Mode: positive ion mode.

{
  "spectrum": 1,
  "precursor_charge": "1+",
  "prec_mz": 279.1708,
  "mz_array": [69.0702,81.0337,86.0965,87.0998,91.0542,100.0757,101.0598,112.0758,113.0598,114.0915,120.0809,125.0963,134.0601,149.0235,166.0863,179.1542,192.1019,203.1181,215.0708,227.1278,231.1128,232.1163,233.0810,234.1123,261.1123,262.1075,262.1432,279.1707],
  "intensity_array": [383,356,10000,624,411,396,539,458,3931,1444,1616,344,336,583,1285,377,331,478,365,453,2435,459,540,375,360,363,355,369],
  "assignment": ["","","C5H12N+ loss of C10H11NO3","","C7H7+ loss of C8H16N2O3","","C5H9O2+ loss of C10H14N2O","C6H10NO+ loss of C9H13NO2","C6H9O2+ loss of C9H14N2O","C6H12NO+ loss of C9H11NO2","C8H10N+ loss of C7H13NO3","","","C8H5O3+ loss of C7H18N2","C9H12NO2+ loss of C6H11NO","","","C12H15N2O+ loss of C3H8O2","","","C13H15N2O2+ loss of C2H8O","","","","","","","C15H23N2O3+ precursor"]
}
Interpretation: C15H23N2O3+; most likely C15H22N2O3 as [M+H]+. No structure assigned. Likely class: Carboxylic acids and derivatives. (p = 0.81). RT 178 s.

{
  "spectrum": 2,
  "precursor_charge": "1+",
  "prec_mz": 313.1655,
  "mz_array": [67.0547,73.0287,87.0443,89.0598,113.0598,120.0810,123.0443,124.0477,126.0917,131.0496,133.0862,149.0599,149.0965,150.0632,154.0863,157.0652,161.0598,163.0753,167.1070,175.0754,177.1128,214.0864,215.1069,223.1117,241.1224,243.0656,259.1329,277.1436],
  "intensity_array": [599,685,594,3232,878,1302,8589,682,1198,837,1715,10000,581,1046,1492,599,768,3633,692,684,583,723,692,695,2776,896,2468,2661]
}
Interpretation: Losses from the precursor: 2 H2O to 277.1436. Fragments with one fitting formula: 167.1070 C10H15O2+, 154.0863 C8H12NO2+, 149.0965 C10H13O+, 133.0862 C6H13O3+, 126.0917 C7H12NO+, 123.0443 C7H7O2+, 120.0810 C8H10N+, 113.0598 C6H9O2+, 89.0598 C4H9O2+, 87.0443 C4H7O2+, 73.0287 C3H5O2+, 67.0547 C5H7+. RT 166 s.

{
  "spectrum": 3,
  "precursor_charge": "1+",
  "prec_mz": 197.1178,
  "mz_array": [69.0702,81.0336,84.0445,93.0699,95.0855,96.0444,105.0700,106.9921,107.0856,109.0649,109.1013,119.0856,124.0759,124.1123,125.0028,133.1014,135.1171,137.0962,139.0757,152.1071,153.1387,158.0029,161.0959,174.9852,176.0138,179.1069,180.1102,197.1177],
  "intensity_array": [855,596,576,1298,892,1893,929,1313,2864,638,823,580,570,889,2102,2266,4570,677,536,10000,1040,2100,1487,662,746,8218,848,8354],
  "assignment": ["C5H9+ loss of C6H8O3","C5H5O+ loss of C6H12O2","","C7H9+ loss of C4H8O3","C7H11+ loss of C4H6O3","","C8H9+ loss of C3H8O3","","C8H11+ loss of C3H6O3","C7H9O+ loss of C4H8O2","C8H13+ loss of C3H4O3","C9H11+ loss of C2H6O3","","","","C10H13+ loss of CH2O2 + H2O","C10H15+ loss of CH2O3","C9H13O+ loss of C2H4O2","C8H11O2+ loss of C3H6O","","","","C11H13O+ loss of 2 H2O","","","C11H15O2+ loss of H2O","","C11H17O3+ precursor"]
}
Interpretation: The ion is C11H17O3+. (p = 0.92). RT 170 s.
Ranked candidates for C11H16O3 [M+H]+: Loliolide, CC1(C)CC(O)CC2(C)OC(=O)C=C12 (0.19); other (0.81)

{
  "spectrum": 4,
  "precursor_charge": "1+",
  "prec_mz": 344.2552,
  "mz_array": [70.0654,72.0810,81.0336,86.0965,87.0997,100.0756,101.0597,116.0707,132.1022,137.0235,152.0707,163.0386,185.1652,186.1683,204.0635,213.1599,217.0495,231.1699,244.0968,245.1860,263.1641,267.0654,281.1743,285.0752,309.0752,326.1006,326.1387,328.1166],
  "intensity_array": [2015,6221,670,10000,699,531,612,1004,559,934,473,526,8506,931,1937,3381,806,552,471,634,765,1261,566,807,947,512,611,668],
  "assignment": ["C4H8N+","C4H10N+","C5H5O+","C5H12N+","","C5H10NO+","C5H9O2+","C5H10NO2+","C6H14NO2+","C7H5O3+","C8H10NO2+ loss of C9H24N2O2","C9H7O3+ loss of C8H27N3O","C10H21N2O+ loss of C7H13NO3","","","C11H21N2O2+ loss of C6H13NO2","","C11H23N2O3+ loss of C6H11NO","","C12H25N2O3+ loss of C5H9NO","","","","","","","",""]
}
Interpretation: [M+H]+ of C17H33N3O4; a weak lead is Val-Leu-Ile, CCC(C)C(NC(=O)C(CC(C)C)NC(=O)C(N)C(C)C)C(=O)O or something close to it. Likely class: Polypeptides. (p = 0.51). RT 162 s.
Ranked candidates for C17H33N3O4 [M+H]+: Val-Ile-Ile, CCC(C)C(NC(=O)C(NC(=O)C(N)C(C)C)C(C)CC)C(=O)O (0.06); Val-Ile-Leu, CCC(C)C(NC(=O)C(N)C(C)C)C(=O)NC(CC(C)C)C(=O)O (0.04); Val-Leu-Ile, CCC(C)C(NC(=O)C(CC(C)C)NC(=O)C(N)C(C)C)C(=O)O (0.03); other (0.87)

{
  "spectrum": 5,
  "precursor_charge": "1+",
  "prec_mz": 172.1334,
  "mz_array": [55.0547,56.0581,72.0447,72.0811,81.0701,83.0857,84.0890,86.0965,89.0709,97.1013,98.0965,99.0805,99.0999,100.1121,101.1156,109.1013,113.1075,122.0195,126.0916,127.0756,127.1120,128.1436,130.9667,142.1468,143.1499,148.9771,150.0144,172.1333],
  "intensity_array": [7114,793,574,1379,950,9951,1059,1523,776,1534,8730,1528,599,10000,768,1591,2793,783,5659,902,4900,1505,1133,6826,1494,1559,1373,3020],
  "assignment": ["C4H7+ loss of C5H11NO2","","C3H6NO+ loss of C6H12O","C4H10N+ loss of C5H8O2","C6H9+ loss of C3H9NO2","C6H11+ loss of C3H7NO2","","C5H12N+ loss of C4H6O2","","C7H13+ loss of C2H5NO2","C6H12N+ loss of C3H6O2","C6H11O+ loss of C3H7NO","","C6H14N+ loss of C3H4O2","","C8H13+ loss of CH5NO2","","","C7H12NO+ loss of C2H6O","C7H11O2+ loss of C2H7N","C8H15O+ loss of CH3NO","C8H18N+ loss of CO2","","","","","","C9H18NO2+ precursor"]
}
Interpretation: C9H18NO2+; most likely C9H17NO2 as [M+H]+. No structure assigned. (p = 0.81). RT 183 s.

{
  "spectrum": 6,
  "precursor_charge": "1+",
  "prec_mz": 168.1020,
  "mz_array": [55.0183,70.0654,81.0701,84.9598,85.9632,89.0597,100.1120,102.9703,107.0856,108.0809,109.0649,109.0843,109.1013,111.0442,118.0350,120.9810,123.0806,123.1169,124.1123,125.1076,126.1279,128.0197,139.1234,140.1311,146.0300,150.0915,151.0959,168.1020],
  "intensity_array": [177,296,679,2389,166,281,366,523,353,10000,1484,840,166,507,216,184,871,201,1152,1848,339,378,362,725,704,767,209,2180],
  "assignment": ["","","C6H9+ loss of C3H5NO2","","","","","","","C7H10N+ loss of C2H4O2","C7H9O+ loss of C2H5NO","","","C6H7O2+ loss of C3H7N","","","C8H11O+ loss of CH3NO","","C8H14N+ loss of CO2","","","","","","","C9H12NO+ loss of H2O","","C9H14NO2+ precursor"]
}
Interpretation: C9H14NO2+; most likely C9H13NO2 as [M+H]+. No structure assigned. (p = 0.89). RT 185 s.

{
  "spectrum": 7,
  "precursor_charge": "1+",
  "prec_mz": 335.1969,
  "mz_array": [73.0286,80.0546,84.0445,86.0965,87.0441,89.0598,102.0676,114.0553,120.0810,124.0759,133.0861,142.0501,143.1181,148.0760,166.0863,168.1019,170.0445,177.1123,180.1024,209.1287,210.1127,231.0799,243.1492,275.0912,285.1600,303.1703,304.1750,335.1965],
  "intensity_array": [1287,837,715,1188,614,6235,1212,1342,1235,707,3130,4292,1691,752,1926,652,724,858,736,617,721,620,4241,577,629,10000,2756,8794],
  "assignment": ["C3H5O2+","","C4H6NO+","C5H12N+","C4H7O2+","","","C5H8NO2+","C8H10N+","C7H10NO+","","C6H8NO3+ loss of C12H19NO","C7H15N2O+ loss of C11H12O3","C9H10NO+ loss of C9H17NO3","C9H12NO2+ loss of C9H15NO2","C9H14NO2+ loss of C9H13NO2","C7H8NO4+ loss of C11H19N","","C10H14NO2+ loss of C8H13NO2","C11H17N2O2+ loss of C7H10O2","C11H16NO3+ loss of C7H11NO","","C15H19N2O+ loss of C3H8O3","","C17H21N2O2+ loss of CH6O2","C17H23N2O3+ loss of CH4O","","C18H27N2O4+ precursor"]
}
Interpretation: Tentative composition C18H27N2O4+. Another ion of the same compound would help confirm this. (p = 0.87). RT 168 s.

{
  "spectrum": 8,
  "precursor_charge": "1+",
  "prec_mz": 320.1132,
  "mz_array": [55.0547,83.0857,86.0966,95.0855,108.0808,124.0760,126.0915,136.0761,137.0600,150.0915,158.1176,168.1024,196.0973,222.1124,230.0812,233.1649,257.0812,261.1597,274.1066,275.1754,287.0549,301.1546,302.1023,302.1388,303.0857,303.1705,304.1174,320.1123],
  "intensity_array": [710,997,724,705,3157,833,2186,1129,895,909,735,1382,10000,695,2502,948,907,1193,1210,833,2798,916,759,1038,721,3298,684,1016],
  "assignment": ["C4H7+","C6H11+","C5H12N+","C7H11+","C7H10N+","C7H10NO+ loss of C9H8O5","C7H12NO+ loss of C9H6O5","C8H10NO+ loss of C8H8O5","C8H9O2+ loss of C8H9NO4","C9H12NO+ loss of C7H6O5","","C9H14NO2+ loss of C7H4O4","C10H14NO3+ loss of C6H4O3","C12H16NO3+ loss of C4H2O3","C13H12NO3+ loss of C3H6O3","","C15H13O4+ loss of CH5NO2","","","","","","C16H16NO5+ loss of H2O","","C16H15O6+ loss of NH3","","","C16H18NO6+ precursor"]
}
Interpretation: Tentative composition C16H18NO6+. (p = 0.83). RT 172 s.

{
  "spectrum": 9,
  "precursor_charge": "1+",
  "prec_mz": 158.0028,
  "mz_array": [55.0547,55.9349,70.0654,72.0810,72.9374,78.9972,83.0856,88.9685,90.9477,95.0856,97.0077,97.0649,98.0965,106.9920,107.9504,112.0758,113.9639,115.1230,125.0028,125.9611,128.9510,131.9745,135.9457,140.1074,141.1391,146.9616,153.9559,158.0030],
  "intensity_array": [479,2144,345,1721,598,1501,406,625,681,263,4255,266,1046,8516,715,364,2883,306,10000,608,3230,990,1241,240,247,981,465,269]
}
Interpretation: Unassigned. RT 177 s.

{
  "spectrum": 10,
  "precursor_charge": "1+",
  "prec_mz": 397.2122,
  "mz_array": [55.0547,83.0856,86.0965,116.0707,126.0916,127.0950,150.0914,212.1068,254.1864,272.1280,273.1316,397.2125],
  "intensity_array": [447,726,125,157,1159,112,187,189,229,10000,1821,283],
  "assignment": ["C4H7+","C6H11+","","","C7H12NO+","","","","","C16H18NO3+ loss of C7H11NO","","C23H29N2O4+ precursor"]
}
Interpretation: Tentative composition C23H29N2O4+. (p = 0.67). RT 180 s.

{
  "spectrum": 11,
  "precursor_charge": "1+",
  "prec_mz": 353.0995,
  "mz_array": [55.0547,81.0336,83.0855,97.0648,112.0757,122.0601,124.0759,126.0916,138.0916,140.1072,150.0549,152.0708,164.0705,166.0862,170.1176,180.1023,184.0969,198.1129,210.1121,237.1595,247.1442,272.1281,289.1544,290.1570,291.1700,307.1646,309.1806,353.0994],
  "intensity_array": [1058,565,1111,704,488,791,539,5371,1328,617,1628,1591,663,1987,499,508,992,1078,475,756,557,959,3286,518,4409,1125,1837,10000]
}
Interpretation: The ion is C18H18NaO6+. Another ion of the same compound would help confirm this. Some main peaks are unassigned, so the spectrum may be mixed. RT 179 s.

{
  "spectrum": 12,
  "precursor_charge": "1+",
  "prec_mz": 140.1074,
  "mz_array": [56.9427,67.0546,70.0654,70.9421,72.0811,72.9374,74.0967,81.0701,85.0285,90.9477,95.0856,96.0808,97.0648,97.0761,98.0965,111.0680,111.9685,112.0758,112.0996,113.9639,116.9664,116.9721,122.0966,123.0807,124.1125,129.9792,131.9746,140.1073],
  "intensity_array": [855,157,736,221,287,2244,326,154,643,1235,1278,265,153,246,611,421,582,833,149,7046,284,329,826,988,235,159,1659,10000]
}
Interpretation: Tentative composition C8H14NO+. RT 167 s.

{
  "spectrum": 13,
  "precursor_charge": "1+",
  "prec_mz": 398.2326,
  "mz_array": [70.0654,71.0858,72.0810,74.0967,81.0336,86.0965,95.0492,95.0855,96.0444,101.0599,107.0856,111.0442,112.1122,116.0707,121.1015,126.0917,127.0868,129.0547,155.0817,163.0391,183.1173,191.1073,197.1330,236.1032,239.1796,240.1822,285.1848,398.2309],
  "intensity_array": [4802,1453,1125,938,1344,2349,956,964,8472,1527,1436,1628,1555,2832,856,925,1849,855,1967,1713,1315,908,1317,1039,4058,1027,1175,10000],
  "assignment": ["C4H8N+","C5H11+","C4H10N+","C4H12N+","C5H5O+","C5H12N+","C6H7O+","C7H11+","C5H6NO+","C5H9O2+","C8H11+","C6H7O2+","C7H14N+","C5H10NO2+","C9H13+","C7H12NO+","","C6H9O3+","","C9H7O3+","C14H15+","C12H15O2+","C15H17+","","C18H23+ loss of C6H9NO4","","C19H25O2+ loss of C5H7NO2","C24H32NO4+ precursor"]
}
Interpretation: Tentative composition C24H32NO4+. (p = 0.70). RT 162 s.

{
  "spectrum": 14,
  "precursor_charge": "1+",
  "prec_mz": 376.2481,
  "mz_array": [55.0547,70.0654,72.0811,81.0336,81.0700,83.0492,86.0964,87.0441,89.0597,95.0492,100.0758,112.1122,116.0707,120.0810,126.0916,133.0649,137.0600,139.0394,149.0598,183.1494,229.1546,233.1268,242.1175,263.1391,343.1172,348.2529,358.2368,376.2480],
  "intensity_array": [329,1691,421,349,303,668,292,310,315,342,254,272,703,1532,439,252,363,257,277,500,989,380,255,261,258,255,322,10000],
  "assignment": ["C4H7+","C4H8N+","C4H10N+","C5H5O+","C6H9+","C5H7O+","C5H12N+","C4H7O2+","","C6H7O+","C5H10NO+","C7H14N+","C5H10NO2+","C8H10N+","C7H12NO+","C9H9O+","C8H9O2+","C7H7O3+","C9H9O2+","","","","","","","C21H34NO3+ loss of CO","C22H32NO3+ loss of H2O","C22H34NO4+ precursor"]
}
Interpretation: Tentative composition C22H34NO4+. (p = 0.88). RT 179 s.

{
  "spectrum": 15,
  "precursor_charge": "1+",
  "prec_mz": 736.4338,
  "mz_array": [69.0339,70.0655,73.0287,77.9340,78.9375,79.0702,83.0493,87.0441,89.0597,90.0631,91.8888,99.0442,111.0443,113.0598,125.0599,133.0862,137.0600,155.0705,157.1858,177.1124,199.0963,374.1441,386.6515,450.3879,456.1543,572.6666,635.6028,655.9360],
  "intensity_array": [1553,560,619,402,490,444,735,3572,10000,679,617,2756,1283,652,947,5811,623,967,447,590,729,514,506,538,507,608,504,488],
  "assignment": ["C4H5O+","","C3H5O2+","","","","C5H7O+","C4H7O2+","C4H9O2+","","","C5H7O2+","C6H7O2+","C6H9O2+","C7H9O2+","C6H13O3+","C8H9O2+","C8H11O3+","","C8H17O4+","C10H15O4+","C16H24NO9+","","","","","",""]
}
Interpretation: C32H66NO17+; most likely C32H62O17 as [M+NH4]+. No structure assigned. (p = 0.85). RT 173 s.
Ranked candidates for C32H62O17 [M+NH4]+: OCCOCCOCCOCCOCCOCCOCCOC1COC2C(OCCOCCOCCOCCOCCOCCO)COC12 (in silico) (0.12); other (0.88)

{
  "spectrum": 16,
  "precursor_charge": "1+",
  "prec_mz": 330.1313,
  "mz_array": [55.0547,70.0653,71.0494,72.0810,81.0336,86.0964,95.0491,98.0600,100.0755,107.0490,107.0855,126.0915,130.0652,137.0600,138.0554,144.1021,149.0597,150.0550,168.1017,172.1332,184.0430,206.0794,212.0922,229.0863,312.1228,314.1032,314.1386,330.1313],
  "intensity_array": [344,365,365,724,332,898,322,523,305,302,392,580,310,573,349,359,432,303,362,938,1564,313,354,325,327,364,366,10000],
  "assignment": ["C4H7+","C4H8N+","C4H7O+","C4H10N+","C5H5O+","C5H12N+","C6H7O+","C5H8NO+","C5H10NO+","C7H7O+","C8H11+","C7H12NO+","C9H8N+","C8H9O2+ loss of C8H12NNaO3","C7H8NO2+ loss of C9H13NaO3","C7H14NO2+ loss of C9H7NaO3","C9H9O2+ loss of C7H12NNaO3","C8H8NO2+ loss of C8H13NaO3","C9H14NO2+ loss of C7H7NaO3","C9H18NO2+ loss of C7H3NaO3","","C9H13NNaO3+ loss of C7H8O2","C10H14NO4+ loss of C6H7NaO","C14H13O3+ loss of C2H8NNaO2","","","","C16H21NNaO5+ precursor"]
}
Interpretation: The ion is C16H21NNaO5+. Another ion of the same compound would help confirm this. (p = 0.91). RT 175 s.

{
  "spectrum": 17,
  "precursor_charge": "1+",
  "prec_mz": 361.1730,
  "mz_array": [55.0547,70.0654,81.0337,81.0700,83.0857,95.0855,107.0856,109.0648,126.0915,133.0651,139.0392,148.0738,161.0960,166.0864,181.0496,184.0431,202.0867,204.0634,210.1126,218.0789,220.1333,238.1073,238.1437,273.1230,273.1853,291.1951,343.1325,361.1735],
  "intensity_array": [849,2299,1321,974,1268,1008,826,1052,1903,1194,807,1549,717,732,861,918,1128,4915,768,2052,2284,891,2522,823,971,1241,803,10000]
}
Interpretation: Fragments with one fitting formula: 139.0392 C7H7O3+, 126.0915 C7H12NO+, 109.0648 C7H9O+, 107.0856 C8H11+, 95.0855 C7H11+, 83.0857 C6H11+, 81.0700 C6H9+, 81.0337 C5H5O+, 70.0654 C4H8N+, 55.0547 C4H7+. Formula candidates: C17H26N2NaO5+ 0.20. RT 184 s.

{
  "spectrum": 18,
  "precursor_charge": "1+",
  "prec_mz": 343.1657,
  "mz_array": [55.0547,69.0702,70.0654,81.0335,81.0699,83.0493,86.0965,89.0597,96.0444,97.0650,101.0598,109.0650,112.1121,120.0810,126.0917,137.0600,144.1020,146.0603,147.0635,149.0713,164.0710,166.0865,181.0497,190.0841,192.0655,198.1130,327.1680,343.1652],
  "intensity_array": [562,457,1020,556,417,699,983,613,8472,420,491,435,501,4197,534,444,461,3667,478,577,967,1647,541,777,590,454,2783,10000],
  "assignment": ["C4H7+","C5H9+","C4H8N+","C5H5O+","C6H9+","C5H7O+","C5H12N+","","C5H6NO+","C6H9O+","C5H9O2+","C7H9O+","C7H14N+","C8H10N+","C7H12NO+","C8H9O2+","C7H14NO2+ loss of C12H9NO2","C9H8NO+ loss of C10H15NO3","","C8H9N2O+ loss of C11H14O3","C9H10NO2+ loss of C10H13NO2","C9H12NO2+ loss of C10H11NO2","C9H9O4+ loss of C10H14N2","","C10H10NO3+ loss of C9H13NO","C10H16NO3+ loss of C9H7NO","","C19H23N2O4+ precursor"]
}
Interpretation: C19H23N2O4+; most likely C19H22N2O4 as [M+H]+. No structure assigned. Likely class: Carboxylic acids and derivatives. (p = 0.82). RT 182 s.

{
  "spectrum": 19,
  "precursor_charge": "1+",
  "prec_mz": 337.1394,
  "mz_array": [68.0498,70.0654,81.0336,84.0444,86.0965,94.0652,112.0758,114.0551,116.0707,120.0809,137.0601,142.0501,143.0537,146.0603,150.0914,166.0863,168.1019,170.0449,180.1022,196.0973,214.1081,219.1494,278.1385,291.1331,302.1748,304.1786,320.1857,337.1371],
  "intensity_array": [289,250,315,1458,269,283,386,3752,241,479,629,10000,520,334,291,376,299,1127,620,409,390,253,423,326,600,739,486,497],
  "assignment": ["","","","C4H6NO+","","","","C5H8NO2+","","C8H10N+","C8H9O2+","C6H8NO3+ loss of C10H13NO3","","","","","","C7H8NO4+ loss of C9H13NO2","C10H14NO2+ loss of C6H7NO4","C10H14NO3+ loss of C6H7NO3","","","C15H20NO4+ loss of CHNO2","","","","","C16H21N2O6+ precursor"]
}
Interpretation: Tentative composition C16H21N2O6+. This scan alone may not settle the call. (p = 0.72). RT 165 s.
Ranked candidates for C16H20N2O6 [M+H]+: CC(=O)NC(Cc1ccccc1)C(=O)NC(CCC(=O)O)C(=O)O (0.12); CC(=O)NC(CCC(=O)NC(Cc1ccccc1)C(=O)O)C(=O)O (in silico) (0.07); other (0.81)
